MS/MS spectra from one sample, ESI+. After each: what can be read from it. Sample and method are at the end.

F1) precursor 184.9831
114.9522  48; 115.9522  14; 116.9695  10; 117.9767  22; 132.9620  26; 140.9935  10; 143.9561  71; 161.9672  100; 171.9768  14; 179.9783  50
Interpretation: Likely inorganic or metal-containing ion. Estimated probability 0.80. Retention 7.1 min.

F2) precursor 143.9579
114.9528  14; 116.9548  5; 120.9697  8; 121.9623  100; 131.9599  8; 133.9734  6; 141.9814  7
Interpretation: Likely inorganic or metal-containing ion. This scan alone may not settle the call. Estimated probability 0.63. Retention 7.0 min.

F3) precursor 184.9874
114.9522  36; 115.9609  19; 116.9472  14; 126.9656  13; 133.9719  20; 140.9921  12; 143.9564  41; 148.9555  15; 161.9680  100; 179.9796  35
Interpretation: Likely inorganic or metal-containing ion. Estimated probability 0.80. Retention 7.2 min.

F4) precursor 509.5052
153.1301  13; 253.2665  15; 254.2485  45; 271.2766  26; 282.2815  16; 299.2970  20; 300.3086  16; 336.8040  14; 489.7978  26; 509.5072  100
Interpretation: Tentative composition C32H65N2O2+. This scan alone may not settle the call. Retention 7.0 min.

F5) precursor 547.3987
113.1315  12 = C8H17+; 183.9066  6; 193.0107  25 = C9H5O5+; 305.1385  100 = C17H21O5+; 306.1394  8; 323.1505  28 = C17H23O6+; 364.1565  7; 435.2689  6 = C25H39O6+; 525.4232  8; 545.1656  5
Interpretation: [M+H]+ of C33H54O6; a weak lead is Tris(2-ethylhexyl)trimellitate, CCCCC(CC)COC(=O)c1ccc(C(=O)OCC(CC)CCCC)c(C(=O)OCC(CC)CCCC)c1 or something close to it. Likely class: Benzene and substituted derivatives. Estimated probability 0.52. Retention 7.1 min.
Structure candidates for C33H54O6 [M+H]+, most likely first: Tris(2-ethylhexyl)trimellitate, CCCCC(CC)COC(=O)c1ccc(C(=O)OCC(CC)CCCC)c(C(=O)OCC(CC)CCCC)c1 (23%); trioctyl benzene-1,2,4-tricarboxylate, CCCCCCCCOC(=O)c1ccc(C(=O)OCCCCCCCC)c(C(=O)OCCCCCCCC)c1 (18%); tris(2-methylheptyl) benzene-1,2,4-tricarboxylate, CCCCCC(C)COC(=O)c1ccc(C(=O)OCC(C)CCCCC)c(C(=O)OCC(C)CCCCC)c1 (13%); something else (46%)

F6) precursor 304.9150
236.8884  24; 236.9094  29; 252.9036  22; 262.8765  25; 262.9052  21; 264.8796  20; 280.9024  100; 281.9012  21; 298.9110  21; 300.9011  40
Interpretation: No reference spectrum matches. No confident formula. Mass differences fit C2H2O to 262.9052. Retention 7.2 min.

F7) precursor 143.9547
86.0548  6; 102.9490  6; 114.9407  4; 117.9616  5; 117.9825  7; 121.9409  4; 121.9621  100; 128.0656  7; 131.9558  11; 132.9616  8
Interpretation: Likely inorganic or metal-containing ion. This scan alone may not settle the call. Estimated probability 0.73. Retention 7.1 min.

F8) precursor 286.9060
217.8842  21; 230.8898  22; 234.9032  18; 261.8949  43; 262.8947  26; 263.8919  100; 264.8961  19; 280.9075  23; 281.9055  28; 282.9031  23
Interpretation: Likely inorganic or metal-containing ion. This scan alone may not settle the call. Estimated probability 0.66. Retention 7.2 min.

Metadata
Instrument: maXis
Study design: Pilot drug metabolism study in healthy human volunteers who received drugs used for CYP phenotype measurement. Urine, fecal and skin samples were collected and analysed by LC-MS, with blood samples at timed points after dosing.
Run type: blank
Study: DrugMetabolism
Tags: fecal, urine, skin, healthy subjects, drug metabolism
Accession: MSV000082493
